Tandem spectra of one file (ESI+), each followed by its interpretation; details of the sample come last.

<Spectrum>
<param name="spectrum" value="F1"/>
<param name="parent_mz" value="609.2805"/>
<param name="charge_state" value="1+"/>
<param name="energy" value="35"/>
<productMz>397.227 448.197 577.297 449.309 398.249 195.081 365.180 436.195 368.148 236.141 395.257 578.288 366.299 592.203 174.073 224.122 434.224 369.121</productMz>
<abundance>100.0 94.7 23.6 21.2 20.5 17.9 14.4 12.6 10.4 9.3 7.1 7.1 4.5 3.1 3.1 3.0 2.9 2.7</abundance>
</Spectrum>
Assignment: [M+H]+ of C33H40N2O9; best candidate, uncertain: Reserpine, COC(=O)C1C2CC3c4[nH]c5cc(OC)ccc5c4CCN3CC2CC(OC(=O)c2cc(OC)c(OC)c(OC)c2)C1OC. (p = 0.57). Elutes at 1374 s.
Ranked candidates for C33H40N2O9 [M+H]+: Reserpine, COC(=O)C1C2CC3c4[nH]c5cc(OC)ccc5c4CCN3CC2CC(OC(=O)c2cc(OC)c(OC)c(OC)c2)C1OC, p=0.57; something else, p=0.43
Assigned peaks: 449.309: C30H41O3+; 448.197: C23H30NO8+; 436.195: C22H30NO8+; 398.249: C28H32NO+; 397.227: C27H29N2O+; 368.148: C21H22NO5+; 365.180: C16H29O9+; 195.081: C14H11O+

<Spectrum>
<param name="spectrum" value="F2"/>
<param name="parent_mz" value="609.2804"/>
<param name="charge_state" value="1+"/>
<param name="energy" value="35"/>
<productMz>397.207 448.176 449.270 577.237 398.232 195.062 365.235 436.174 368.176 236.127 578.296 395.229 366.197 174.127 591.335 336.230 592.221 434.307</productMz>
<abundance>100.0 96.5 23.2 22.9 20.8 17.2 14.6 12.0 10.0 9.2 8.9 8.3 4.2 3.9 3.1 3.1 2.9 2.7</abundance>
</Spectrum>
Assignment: [M+H]+ of C33H40N2O9; best candidate, uncertain: Reserpine, COC(=O)C1C2CC3c4[nH]c5cc(OC)ccc5c4CCN3CC2CC(OC(=O)c2cc(OC)c(OC)c(OC)c2)C1OC. (p = 0.56). Elutes at 1376 s.
Ranked candidates for C33H40N2O9 [M+H]+: Reserpine, COC(=O)C1C2CC3c4[nH]c5cc(OC)ccc5c4CCN3CC2CC(OC(=O)c2cc(OC)c(OC)c(OC)c2)C1OC, p=0.56; Methoserpidine, COC(=O)C1C2CC3c4[nH]c5ccc(OC)cc5c4CCN3CC2CC(OC(=O)c2cc(OC)c(OC)c(OC)c2)C1OC, p=0.20; something else, p=0.24
Assigned peaks: 449.270: C29H37O4+; 448.176: C26H26NO6+; 436.174: C25H26NO6+; 398.232: C24H32NO4+; 236.127: C13H18NO3+; 195.062: C5H11N2O6+

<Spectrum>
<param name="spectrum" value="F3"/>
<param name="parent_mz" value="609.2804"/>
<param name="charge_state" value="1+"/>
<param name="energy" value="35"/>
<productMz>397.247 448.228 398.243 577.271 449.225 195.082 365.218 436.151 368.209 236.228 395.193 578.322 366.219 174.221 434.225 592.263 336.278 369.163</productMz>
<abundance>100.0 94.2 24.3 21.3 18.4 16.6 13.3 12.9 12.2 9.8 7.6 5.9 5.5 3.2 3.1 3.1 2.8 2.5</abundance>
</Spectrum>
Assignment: [M+H]+ of C33H40N2O9; best candidate, uncertain: Reserpine, COC(=O)C1C2CC3c4[nH]c5cc(OC)ccc5c4CCN3CC2CC(OC(=O)c2cc(OC)c(OC)c(OC)c2)C1OC. This scan alone may not settle the call. (p = 0.52). Elutes at 1378 s.
Ranked candidates for C33H40N2O9 [M+H]+: Reserpine, COC(=O)C1C2CC3c4[nH]c5cc(OC)ccc5c4CCN3CC2CC(OC(=O)c2cc(OC)c(OC)c(OC)c2)C1OC, p=0.52; Methoserpidine, COC(=O)C1C2CC3c4[nH]c5ccc(OC)cc5c4CCN3CC2CC(OC(=O)c2cc(OC)c(OC)c(OC)c2)C1OC, p=0.16; something else, p=0.32
Assigned peaks: 448.228: C31H30NO2+; 397.247: C24H33N2O3+; 368.209: C19H30NO6+; 365.218: C17H33O8+; 195.082: C14H11O+

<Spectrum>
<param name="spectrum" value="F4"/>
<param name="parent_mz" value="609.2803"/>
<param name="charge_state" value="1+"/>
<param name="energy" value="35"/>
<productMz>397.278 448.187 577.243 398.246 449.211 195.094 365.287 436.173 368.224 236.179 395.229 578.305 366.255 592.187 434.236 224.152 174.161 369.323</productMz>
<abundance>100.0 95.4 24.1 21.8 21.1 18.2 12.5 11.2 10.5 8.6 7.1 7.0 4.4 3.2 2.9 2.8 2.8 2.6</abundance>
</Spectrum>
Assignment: [M+H]+ of C33H40N2O9; best candidate, uncertain: Reserpine, COC(=O)C1C2CC3c4[nH]c5cc(OC)ccc5c4CCN3CC2CC(OC(=O)c2cc(OC)c(OC)c(OC)c2)C1OC. This scan alone may not settle the call. (p = 0.53). Elutes at 1379 s.
Ranked candidates for C33H40N2O9 [M+H]+: Reserpine, COC(=O)C1C2CC3c4[nH]c5cc(OC)ccc5c4CCN3CC2CC(OC(=O)c2cc(OC)c(OC)c(OC)c2)C1OC, p=0.53; something else, p=0.47
Assigned peaks: 398.246: C28H32NO+; 368.224: C23H30NO3+; 365.287: C26H37O+

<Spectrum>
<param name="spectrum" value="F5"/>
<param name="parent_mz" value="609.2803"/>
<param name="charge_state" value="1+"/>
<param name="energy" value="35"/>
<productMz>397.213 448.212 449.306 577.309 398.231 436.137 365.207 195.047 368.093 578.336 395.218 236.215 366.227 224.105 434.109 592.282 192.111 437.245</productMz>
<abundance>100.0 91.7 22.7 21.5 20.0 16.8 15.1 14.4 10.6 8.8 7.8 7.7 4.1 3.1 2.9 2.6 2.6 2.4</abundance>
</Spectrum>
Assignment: [M+H]+ of C33H40N2O9; best candidate, uncertain: Reserpine, COC(=O)C1C2CC3c4[nH]c5cc(OC)ccc5c4CCN3CC2CC(OC(=O)c2cc(OC)c(OC)c(OC)c2)C1OC. (p = 0.56). Elutes at 1381 s.
Ranked candidates for C33H40N2O9 [M+H]+: Reserpine, COC(=O)C1C2CC3c4[nH]c5cc(OC)ccc5c4CCN3CC2CC(OC(=O)c2cc(OC)c(OC)c(OC)c2)C1OC, p=0.56; Methoserpidine, COC(=O)C1C2CC3c4[nH]c5ccc(OC)cc5c4CCN3CC2CC(OC(=O)c2cc(OC)c(OC)c(OC)c2)C1OC, p=0.10; something else, p=0.34
Assigned peaks: 449.306: C30H41O3+; 448.212: C27H30NO5+; 436.137: C24H22NO7+; 398.231: C24H32NO4+; 366.227: C20H32NO5+; 365.207: C19H29N2O5+

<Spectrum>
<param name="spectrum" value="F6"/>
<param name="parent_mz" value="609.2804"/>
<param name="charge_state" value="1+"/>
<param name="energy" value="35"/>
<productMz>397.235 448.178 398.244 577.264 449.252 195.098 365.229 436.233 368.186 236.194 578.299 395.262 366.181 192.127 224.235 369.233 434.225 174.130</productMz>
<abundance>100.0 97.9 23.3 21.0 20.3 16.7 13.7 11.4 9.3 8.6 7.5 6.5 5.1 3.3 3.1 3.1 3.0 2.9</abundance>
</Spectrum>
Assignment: [M+H]+ of C33H40N2O9; best candidate, uncertain: Reserpine, COC(=O)C1C2CC3c4[nH]c5cc(OC)ccc5c4CCN3CC2CC(OC(=O)c2cc(OC)c(OC)c(OC)c2)C1OC. This scan alone may not settle the call. (p = 0.56). Elutes at 1385 s.
Ranked candidates for C33H40N2O9 [M+H]+: Reserpine, COC(=O)C1C2CC3c4[nH]c5cc(OC)ccc5c4CCN3CC2CC(OC(=O)c2cc(OC)c(OC)c(OC)c2)C1OC, p=0.56; Methoserpidine, COC(=O)C1C2CC3c4[nH]c5ccc(OC)cc5c4CCN3CC2CC(OC(=O)c2cc(OC)c(OC)c(OC)c2)C1OC, p=0.15; something else, p=0.29
Assigned peaks: 448.178: C26H26NO6+; 436.233: C23H34NO7+; 368.186: C22H26NO4+; 195.098: C6H15N2O5+

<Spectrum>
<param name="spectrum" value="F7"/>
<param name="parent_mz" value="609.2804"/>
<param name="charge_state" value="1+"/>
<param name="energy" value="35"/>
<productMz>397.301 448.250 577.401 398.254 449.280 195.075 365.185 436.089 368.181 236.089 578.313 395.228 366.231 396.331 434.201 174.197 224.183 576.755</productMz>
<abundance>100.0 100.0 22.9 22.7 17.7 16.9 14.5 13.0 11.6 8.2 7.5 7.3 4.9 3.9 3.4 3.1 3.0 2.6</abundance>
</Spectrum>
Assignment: Ion formula probably C33H41N2O9+. This scan alone may not settle the call. (p = 0.81). Elutes at 1387 s.
Ranked candidates for C33H40N2O9 [M+H]+: Reserpine, COC(=O)C1C2CC3c4[nH]c5cc(OC)ccc5c4CCN3CC2CC(OC(=O)c2cc(OC)c(OC)c(OC)c2)C1OC, p=0.23; Methoserpidine, COC(=O)C1C2CC3c4[nH]c5ccc(OC)cc5c4CCN3CC2CC(OC(=O)c2cc(OC)c(OC)c(OC)c2)C1OC, p=0.14; something else, p=0.63
Assigned peaks: 449.280: C28H37N2O3+; 365.185: C22H25N2O3+; 195.075: C9H11N2O3+

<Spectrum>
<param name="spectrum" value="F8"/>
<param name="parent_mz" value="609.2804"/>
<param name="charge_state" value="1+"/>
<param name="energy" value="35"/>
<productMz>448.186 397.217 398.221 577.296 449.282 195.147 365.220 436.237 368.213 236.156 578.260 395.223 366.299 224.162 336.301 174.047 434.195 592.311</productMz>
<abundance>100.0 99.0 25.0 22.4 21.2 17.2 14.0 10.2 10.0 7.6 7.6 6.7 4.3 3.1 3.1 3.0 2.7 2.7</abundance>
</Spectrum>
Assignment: [M+H]+ of C33H40N2O9; best candidate, uncertain: Reserpine, COC(=O)C1C2CC3c4[nH]c5cc(OC)ccc5c4CCN3CC2CC(OC(=O)c2cc(OC)c(OC)c(OC)c2)C1OC. (p = 0.56). Elutes at 1388 s.
Ranked candidates for C33H40N2O9 [M+H]+: Reserpine, COC(=O)C1C2CC3c4[nH]c5cc(OC)ccc5c4CCN3CC2CC(OC(=O)c2cc(OC)c(OC)c(OC)c2)C1OC, p=0.56; something else, p=0.44
Assigned peaks: 449.282: C28H37N2O3+; 395.223: C25H31O4+; 195.147: C11H19N2O+

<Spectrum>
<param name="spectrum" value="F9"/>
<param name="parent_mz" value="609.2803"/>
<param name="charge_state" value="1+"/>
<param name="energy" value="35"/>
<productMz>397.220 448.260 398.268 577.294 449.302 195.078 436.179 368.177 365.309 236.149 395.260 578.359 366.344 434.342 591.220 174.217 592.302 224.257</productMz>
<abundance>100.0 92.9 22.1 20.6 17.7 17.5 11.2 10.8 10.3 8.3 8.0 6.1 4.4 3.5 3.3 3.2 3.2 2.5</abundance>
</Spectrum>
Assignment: Ion formula probably C33H41N2O9+. (p = 0.53). Elutes at 1390 s.
Ranked candidates for C33H40N2O9 [M+H]+: Reserpine, COC(=O)C1C2CC3c4[nH]c5cc(OC)ccc5c4CCN3CC2CC(OC(=O)c2cc(OC)c(OC)c(OC)c2)C1OC, p=0.30; Methoserpidine, COC(=O)C1C2CC3c4[nH]c5ccc(OC)cc5c4CCN3CC2CC(OC(=O)c2cc(OC)c(OC)c(OC)c2)C1OC, p=0.11; something else, p=0.59
Assigned peaks: 449.302: C30H41O3+; 436.179: C25H26NO6+; 398.268: C25H36NO3+; 395.260: C26H35O3+; 236.149: C10H22NO5+; 195.078: C9H11N2O3+

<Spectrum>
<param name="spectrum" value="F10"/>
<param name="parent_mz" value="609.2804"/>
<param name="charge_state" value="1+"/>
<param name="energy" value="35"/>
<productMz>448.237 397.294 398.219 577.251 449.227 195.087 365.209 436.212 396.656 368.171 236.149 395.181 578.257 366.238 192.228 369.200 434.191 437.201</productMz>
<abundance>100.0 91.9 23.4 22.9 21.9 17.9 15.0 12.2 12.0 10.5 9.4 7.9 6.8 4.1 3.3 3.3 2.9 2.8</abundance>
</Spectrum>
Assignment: [M+H]+ of C33H40N2O9; best candidate, uncertain: Reserpine, COC(=O)C1C2CC3c4[nH]c5cc(OC)ccc5c4CCN3CC2CC(OC(=O)c2cc(OC)c(OC)c(OC)c2)C1OC. This scan alone may not settle the call. (p = 0.58). Elutes at 1392 s.
Ranked candidates for C33H40N2O9 [M+H]+: Reserpine, COC(=O)C1C2CC3c4[nH]c5cc(OC)ccc5c4CCN3CC2CC(OC(=O)c2cc(OC)c(OC)c(OC)c2)C1OC, p=0.58; Methoserpidine, COC(=O)C1C2CC3c4[nH]c5ccc(OC)cc5c4CCN3CC2CC(OC(=O)c2cc(OC)c(OC)c(OC)c2)C1OC, p=0.15; something else, p=0.27
Assigned peaks: 577.251: C32H37N2O8+; 449.227: C23H33N2O7+; 436.212: C26H30NO5+; 398.219: C20H32NO7+; 395.181: C19H27N2O7+; 368.171: C18H26NO7+; 236.149: C10H22NO5+; 195.087: C7H15O6+

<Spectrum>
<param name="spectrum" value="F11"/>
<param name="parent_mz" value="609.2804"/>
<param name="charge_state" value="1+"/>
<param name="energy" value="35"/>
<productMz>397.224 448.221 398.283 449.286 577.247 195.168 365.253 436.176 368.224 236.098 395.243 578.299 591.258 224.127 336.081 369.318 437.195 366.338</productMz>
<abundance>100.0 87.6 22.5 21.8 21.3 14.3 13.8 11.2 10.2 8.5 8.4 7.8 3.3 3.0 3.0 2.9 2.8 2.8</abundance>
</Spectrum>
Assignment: [M+H]+ of C33H40N2O9; best candidate, uncertain: Reserpine, COC(=O)C1C2CC3c4[nH]c5cc(OC)ccc5c4CCN3CC2CC(OC(=O)c2cc(OC)c(OC)c(OC)c2)C1OC. This scan alone may not settle the call. (p = 0.57). Elutes at 1393 s.
Ranked candidates for C33H40N2O9 [M+H]+: Reserpine, COC(=O)C1C2CC3c4[nH]c5cc(OC)ccc5c4CCN3CC2CC(OC(=O)c2cc(OC)c(OC)c(OC)c2)C1OC, p=0.57; Methoserpidine, COC(=O)C1C2CC3c4[nH]c5ccc(OC)cc5c4CCN3CC2CC(OC(=O)c2cc(OC)c(OC)c(OC)c2)C1OC, p=0.15; something else, p=0.28
Assigned peaks: 436.176: C25H26NO6+; 398.283: C29H36N+; 395.243: C22H35O6+; 368.224: C23H30NO3+

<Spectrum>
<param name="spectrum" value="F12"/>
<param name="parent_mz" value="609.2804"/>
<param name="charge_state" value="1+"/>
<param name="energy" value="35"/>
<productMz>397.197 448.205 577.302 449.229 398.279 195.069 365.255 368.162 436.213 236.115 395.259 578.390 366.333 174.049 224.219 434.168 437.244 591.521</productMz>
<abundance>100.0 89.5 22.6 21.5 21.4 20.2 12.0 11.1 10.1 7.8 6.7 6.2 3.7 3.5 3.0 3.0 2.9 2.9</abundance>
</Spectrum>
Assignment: Ion formula probably C33H41N2O9+. This scan alone may not settle the call. (p = 0.80). Elutes at 1395 s.
Ranked candidates for C33H40N2O9 [M+H]+: Reserpine, COC(=O)C1C2CC3c4[nH]c5cc(OC)ccc5c4CCN3CC2CC(OC(=O)c2cc(OC)c(OC)c(OC)c2)C1OC, p=0.23; Methoserpidine, COC(=O)C1C2CC3c4[nH]c5ccc(OC)cc5c4CCN3CC2CC(OC(=O)c2cc(OC)c(OC)c(OC)c2)C1OC, p=0.14; something else, p=0.63
Assigned peaks: 436.213: C26H30NO5+; 395.259: C26H35O3+; 368.162: C25H22NO2+; 236.115: C9H18NO6+

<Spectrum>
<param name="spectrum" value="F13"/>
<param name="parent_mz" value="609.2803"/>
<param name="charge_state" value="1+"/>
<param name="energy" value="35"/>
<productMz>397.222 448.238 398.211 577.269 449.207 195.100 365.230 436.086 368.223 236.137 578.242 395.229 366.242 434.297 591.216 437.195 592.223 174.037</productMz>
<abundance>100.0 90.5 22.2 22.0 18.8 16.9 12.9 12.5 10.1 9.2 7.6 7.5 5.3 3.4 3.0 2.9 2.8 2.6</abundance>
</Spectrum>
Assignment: [M+H]+ of C33H40N2O9; best candidate, uncertain: Reserpine, COC(=O)C1C2CC3c4[nH]c5cc(OC)ccc5c4CCN3CC2CC(OC(=O)c2cc(OC)c(OC)c(OC)c2)C1OC. This scan alone may not settle the call. (p = 0.66). Elutes at 1405 s.
Ranked candidates for C33H40N2O9 [M+H]+: Reserpine, COC(=O)C1C2CC3c4[nH]c5cc(OC)ccc5c4CCN3CC2CC(OC(=O)c2cc(OC)c(OC)c(OC)c2)C1OC, p=0.66; Methoserpidine, COC(=O)C1C2CC3c4[nH]c5ccc(OC)cc5c4CCN3CC2CC(OC(=O)c2cc(OC)c(OC)c(OC)c2)C1OC, p=0.16; something else, p=0.18
Assigned peaks: 578.242: C32H36NO9+; 398.211: C27H28NO2+; 397.222: C21H33O7+; 368.223: C23H30NO3+; 366.242: C24H32NO2+; 195.100: C11H15O3+

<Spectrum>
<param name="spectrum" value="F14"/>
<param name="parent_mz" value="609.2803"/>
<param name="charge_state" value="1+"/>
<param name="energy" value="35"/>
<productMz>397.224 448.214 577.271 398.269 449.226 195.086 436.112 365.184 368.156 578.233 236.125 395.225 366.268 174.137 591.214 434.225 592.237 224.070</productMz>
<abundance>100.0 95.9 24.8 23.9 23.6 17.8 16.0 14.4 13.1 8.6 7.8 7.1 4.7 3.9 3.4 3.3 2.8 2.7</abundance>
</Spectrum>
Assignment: [M+H]+ of C33H40N2O9; best candidate, uncertain: Reserpine, COC(=O)C1C2CC3c4[nH]c5cc(OC)ccc5c4CCN3CC2CC(OC(=O)c2cc(OC)c(OC)c(OC)c2)C1OC. This scan alone may not settle the call. (p = 0.64). Elutes at 1407 s.
Ranked candidates for C33H40N2O9 [M+H]+: Reserpine, COC(=O)C1C2CC3c4[nH]c5cc(OC)ccc5c4CCN3CC2CC(OC(=O)c2cc(OC)c(OC)c(OC)c2)C1OC, p=0.64; Methoserpidine, COC(=O)C1C2CC3c4[nH]c5ccc(OC)cc5c4CCN3CC2CC(OC(=O)c2cc(OC)c(OC)c(OC)c2)C1OC, p=0.14; something else, p=0.22
Assigned peaks: 578.233: C32H36NO9+; 448.214: C27H30NO5+; 398.269: C25H36NO3+; 195.086: C7H15O6+

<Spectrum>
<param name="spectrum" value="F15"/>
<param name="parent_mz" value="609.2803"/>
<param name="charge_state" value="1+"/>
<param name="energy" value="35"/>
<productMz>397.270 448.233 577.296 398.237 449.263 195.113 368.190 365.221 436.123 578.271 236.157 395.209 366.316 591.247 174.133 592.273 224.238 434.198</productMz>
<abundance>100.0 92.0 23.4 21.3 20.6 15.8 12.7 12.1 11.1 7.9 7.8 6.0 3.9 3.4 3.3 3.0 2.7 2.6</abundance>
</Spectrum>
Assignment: Ion formula probably C33H41N2O9+. This scan alone may not settle the call. Elutes at 1409 s.

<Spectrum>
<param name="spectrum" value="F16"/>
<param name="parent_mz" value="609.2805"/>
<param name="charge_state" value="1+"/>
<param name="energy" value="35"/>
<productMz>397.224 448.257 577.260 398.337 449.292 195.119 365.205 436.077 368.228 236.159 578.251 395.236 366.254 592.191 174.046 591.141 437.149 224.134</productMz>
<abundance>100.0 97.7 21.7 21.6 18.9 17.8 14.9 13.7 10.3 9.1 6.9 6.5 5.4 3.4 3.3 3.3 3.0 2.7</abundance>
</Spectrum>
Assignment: [M+H]+ of C33H40N2O9; best candidate, uncertain: Reserpine, COC(=O)C1C2CC3c4[nH]c5cc(OC)ccc5c4CCN3CC2CC(OC(=O)c2cc(OC)c(OC)c(OC)c2)C1OC. This scan alone may not settle the call. (p = 0.51). Elutes at 1410 s.
Ranked candidates for C33H40N2O9 [M+H]+: Reserpine, COC(=O)C1C2CC3c4[nH]c5cc(OC)ccc5c4CCN3CC2CC(OC(=O)c2cc(OC)c(OC)c(OC)c2)C1OC, p=0.51; Methoserpidine, COC(=O)C1C2CC3c4[nH]c5ccc(OC)cc5c4CCN3CC2CC(OC(=O)c2cc(OC)c(OC)c(OC)c2)C1OC, p=0.13; something else, p=0.36
Assigned peaks: 577.260: C32H37N2O8+; 365.205: C19H29N2O5+; 195.119: C15H15+

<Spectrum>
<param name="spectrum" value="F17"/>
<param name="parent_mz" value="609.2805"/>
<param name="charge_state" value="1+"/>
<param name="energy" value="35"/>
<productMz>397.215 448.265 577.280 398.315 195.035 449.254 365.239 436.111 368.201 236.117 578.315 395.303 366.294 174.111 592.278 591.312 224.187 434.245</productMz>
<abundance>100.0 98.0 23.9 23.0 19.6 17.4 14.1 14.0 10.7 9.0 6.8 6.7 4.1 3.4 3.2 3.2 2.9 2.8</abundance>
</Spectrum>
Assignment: [M+H]+ of C33H40N2O9; best candidate, uncertain: Reserpine, COC(=O)C1C2CC3c4[nH]c5cc(OC)ccc5c4CCN3CC2CC(OC(=O)c2cc(OC)c(OC)c(OC)c2)C1OC. Likely class: Corynanthean-type alkaloids. (p = 0.56). Elutes at 1414 s.
Ranked candidates for C33H40N2O9 [M+H]+: Reserpine, COC(=O)C1C2CC3c4[nH]c5cc(OC)ccc5c4CCN3CC2CC(OC(=O)c2cc(OC)c(OC)c(OC)c2)C1OC, p=0.56; Methoserpidine, COC(=O)C1C2CC3c4[nH]c5ccc(OC)cc5c4CCN3CC2CC(OC(=O)c2cc(OC)c(OC)c(OC)c2)C1OC, p=0.06; something else, p=0.38
Assigned peaks: 448.265: C32H34NO+; 368.201: C26H26NO+

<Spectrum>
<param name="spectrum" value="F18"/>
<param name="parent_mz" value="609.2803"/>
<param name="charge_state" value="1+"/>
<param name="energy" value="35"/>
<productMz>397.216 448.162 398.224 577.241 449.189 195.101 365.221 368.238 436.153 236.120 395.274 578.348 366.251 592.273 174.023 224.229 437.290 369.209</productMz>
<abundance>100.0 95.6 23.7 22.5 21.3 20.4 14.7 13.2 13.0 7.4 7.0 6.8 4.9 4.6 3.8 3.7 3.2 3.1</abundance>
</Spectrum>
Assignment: [M+H]+ of C33H40N2O9; best candidate, uncertain: Reserpine, COC(=O)C1C2CC3c4[nH]c5cc(OC)ccc5c4CCN3CC2CC(OC(=O)c2cc(OC)c(OC)c(OC)c2)C1OC. (p = 0.56). Elutes at 1416 s.
Ranked candidates for C33H40N2O9 [M+H]+: Reserpine, COC(=O)C1C2CC3c4[nH]c5cc(OC)ccc5c4CCN3CC2CC(OC(=O)c2cc(OC)c(OC)c(OC)c2)C1OC, p=0.56; Methoserpidine, COC(=O)C1C2CC3c4[nH]c5ccc(OC)cc5c4CCN3CC2CC(OC(=O)c2cc(OC)c(OC)c(OC)c2)C1OC, p=0.06; something else, p=0.38
Assigned peaks: 449.189: C22H29N2O8+; 448.162: C22H26NO9+; 395.274: C30H35+; 368.238: C27H30N+; 195.101: C11H15O3+

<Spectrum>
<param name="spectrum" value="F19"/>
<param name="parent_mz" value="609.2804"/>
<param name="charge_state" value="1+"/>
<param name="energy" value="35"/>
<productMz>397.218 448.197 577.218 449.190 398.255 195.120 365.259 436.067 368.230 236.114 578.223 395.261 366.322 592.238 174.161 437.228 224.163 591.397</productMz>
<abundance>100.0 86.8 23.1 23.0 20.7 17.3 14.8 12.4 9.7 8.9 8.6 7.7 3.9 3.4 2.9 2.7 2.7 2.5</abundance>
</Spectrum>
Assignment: Ion formula probably C33H41N2O9+. Elutes at 1417 s.

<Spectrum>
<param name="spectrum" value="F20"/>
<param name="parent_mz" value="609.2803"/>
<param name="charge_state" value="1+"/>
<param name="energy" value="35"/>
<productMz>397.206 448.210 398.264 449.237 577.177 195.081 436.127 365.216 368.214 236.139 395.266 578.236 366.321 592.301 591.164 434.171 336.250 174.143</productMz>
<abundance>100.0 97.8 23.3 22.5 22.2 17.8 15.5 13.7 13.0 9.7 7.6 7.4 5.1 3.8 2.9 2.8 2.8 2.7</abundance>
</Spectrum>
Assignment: Tentatively Reserpine, COC(=O)C1C2CC3c4[nH]c5cc(OC)ccc5c4CCN3CC2CC(OC(=O)c2cc(OC)c(OC)c(OC)c2)C1OC or a related isomer (C33H40N2O9, [M+H]+). (p = 0.52). Elutes at 1421 s.
Ranked candidates for C33H40N2O9 [M+H]+: Reserpine, COC(=O)C1C2CC3c4[nH]c5cc(OC)ccc5c4CCN3CC2CC(OC(=O)c2cc(OC)c(OC)c(OC)c2)C1OC, p=0.32; Methoserpidine, COC(=O)C1C2CC3c4[nH]c5ccc(OC)cc5c4CCN3CC2CC(OC(=O)c2cc(OC)c(OC)c(OC)c2)C1OC, p=0.09; something else, p=0.59
Assigned peaks: 578.236: C32H36NO9+; 448.210: C27H30NO5+; 365.216: C17H33O8+; 195.081: C14H11O+

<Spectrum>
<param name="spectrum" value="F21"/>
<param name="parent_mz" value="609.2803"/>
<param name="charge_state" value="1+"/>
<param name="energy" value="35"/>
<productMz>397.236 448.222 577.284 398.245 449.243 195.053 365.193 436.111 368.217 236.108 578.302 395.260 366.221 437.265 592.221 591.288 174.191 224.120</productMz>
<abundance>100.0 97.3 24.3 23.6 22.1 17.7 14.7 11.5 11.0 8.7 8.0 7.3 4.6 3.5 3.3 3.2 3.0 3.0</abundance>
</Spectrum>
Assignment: [M+H]+ of C33H40N2O9; best candidate, uncertain: Reserpine, COC(=O)C1C2CC3c4[nH]c5cc(OC)ccc5c4CCN3CC2CC(OC(=O)c2cc(OC)c(OC)c(OC)c2)C1OC. This scan alone may not settle the call. (p = 0.55). Elutes at 1423 s.
Ranked candidates for C33H40N2O9 [M+H]+: Reserpine, COC(=O)C1C2CC3c4[nH]c5cc(OC)ccc5c4CCN3CC2CC(OC(=O)c2cc(OC)c(OC)c(OC)c2)C1OC, p=0.55; Methoserpidine, COC(=O)C1C2CC3c4[nH]c5ccc(OC)cc5c4CCN3CC2CC(OC(=O)c2cc(OC)c(OC)c(OC)c2)C1OC, p=0.04; something else, p=0.41
Assigned peaks: 366.221: C27H28N+; 236.108: C16H14NO+

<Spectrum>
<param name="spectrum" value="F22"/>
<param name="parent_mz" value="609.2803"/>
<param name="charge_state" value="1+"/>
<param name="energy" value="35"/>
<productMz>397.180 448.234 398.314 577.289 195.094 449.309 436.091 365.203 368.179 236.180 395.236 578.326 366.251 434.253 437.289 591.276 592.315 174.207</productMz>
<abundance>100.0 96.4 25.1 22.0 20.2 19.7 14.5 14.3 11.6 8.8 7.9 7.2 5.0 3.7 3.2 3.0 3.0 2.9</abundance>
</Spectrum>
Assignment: [M+H]+ of C33H40N2O9; best candidate, uncertain: Reserpine, COC(=O)C1C2CC3c4[nH]c5cc(OC)ccc5c4CCN3CC2CC(OC(=O)c2cc(OC)c(OC)c(OC)c2)C1OC. This scan alone may not settle the call. (p = 0.58). Elutes at 1424 s.
Ranked candidates for C33H40N2O9 [M+H]+: Reserpine, COC(=O)C1C2CC3c4[nH]c5cc(OC)ccc5c4CCN3CC2CC(OC(=O)c2cc(OC)c(OC)c(OC)c2)C1OC, p=0.58; Methoserpidine, COC(=O)C1C2CC3c4[nH]c5ccc(OC)cc5c4CCN3CC2CC(OC(=O)c2cc(OC)c(OC)c(OC)c2)C1OC, p=0.06; something else, p=0.36
Assigned peaks: 449.309: C30H41O3+; 448.234: C24H34NO7+; 397.180: C27H25O3+; 365.203: C26H25N2+

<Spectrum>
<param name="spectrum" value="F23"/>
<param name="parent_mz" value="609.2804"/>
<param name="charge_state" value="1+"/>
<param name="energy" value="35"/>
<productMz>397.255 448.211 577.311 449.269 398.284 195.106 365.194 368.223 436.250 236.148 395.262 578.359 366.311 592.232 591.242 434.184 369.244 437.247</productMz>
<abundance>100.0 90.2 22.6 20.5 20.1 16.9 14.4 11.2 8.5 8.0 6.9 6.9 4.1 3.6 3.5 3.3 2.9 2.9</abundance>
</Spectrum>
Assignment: Composition C33H41N2O9+; not identified further. This scan alone may not settle the call. (p = 0.92). Elutes at 1426 s.
Assigned peaks: 449.269: C29H37O4+; 448.211: C27H30NO5+; 398.284: C29H36N+; 368.223: C23H30NO3+; 236.148: C10H22NO5+

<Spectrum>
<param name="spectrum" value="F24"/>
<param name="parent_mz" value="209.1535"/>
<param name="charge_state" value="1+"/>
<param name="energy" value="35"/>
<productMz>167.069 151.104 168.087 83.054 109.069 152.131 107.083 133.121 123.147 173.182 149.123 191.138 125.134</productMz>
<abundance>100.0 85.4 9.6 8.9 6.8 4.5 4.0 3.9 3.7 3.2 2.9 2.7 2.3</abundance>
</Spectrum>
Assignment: Ion formula probably C13H21O2+. The call may need more than this one scan. Some main peaks are unassigned, so the spectrum may be mixed. Elutes at 1427 s.

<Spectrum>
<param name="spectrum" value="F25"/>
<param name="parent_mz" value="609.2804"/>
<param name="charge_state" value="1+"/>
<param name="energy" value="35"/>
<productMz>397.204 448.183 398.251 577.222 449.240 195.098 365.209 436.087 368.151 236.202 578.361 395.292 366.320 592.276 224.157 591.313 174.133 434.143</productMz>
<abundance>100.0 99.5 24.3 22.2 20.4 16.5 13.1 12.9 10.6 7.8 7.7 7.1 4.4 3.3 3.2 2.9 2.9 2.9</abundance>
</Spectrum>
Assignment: [M+H]+ of C33H40N2O9; best candidate, uncertain: Reserpine, COC(=O)C1C2CC3c4[nH]c5cc(OC)ccc5c4CCN3CC2CC(OC(=O)c2cc(OC)c(OC)c(OC)c2)C1OC. This scan alone may not settle the call. (p = 0.58). Elutes at 1428 s.
Ranked candidates for C33H40N2O9 [M+H]+: Reserpine, COC(=O)C1C2CC3c4[nH]c5cc(OC)ccc5c4CCN3CC2CC(OC(=O)c2cc(OC)c(OC)c(OC)c2)C1OC, p=0.58; Methoserpidine, COC(=O)C1C2CC3c4[nH]c5ccc(OC)cc5c4CCN3CC2CC(OC(=O)c2cc(OC)c(OC)c(OC)c2)C1OC, p=0.06; something else, p=0.36
Assigned peaks: 368.151: C21H22NO5+; 236.202: C15H26NO+; 195.098: C6H15N2O5+

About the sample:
Source given for the study: Cucurbita maxima
Mass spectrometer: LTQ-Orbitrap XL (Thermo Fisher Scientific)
This injection: organism: Cucurbita maxima; tissue: fruit; isolate: KDRI2022_SE67_CM0001
Title: LC-MS analysis of boiled squash
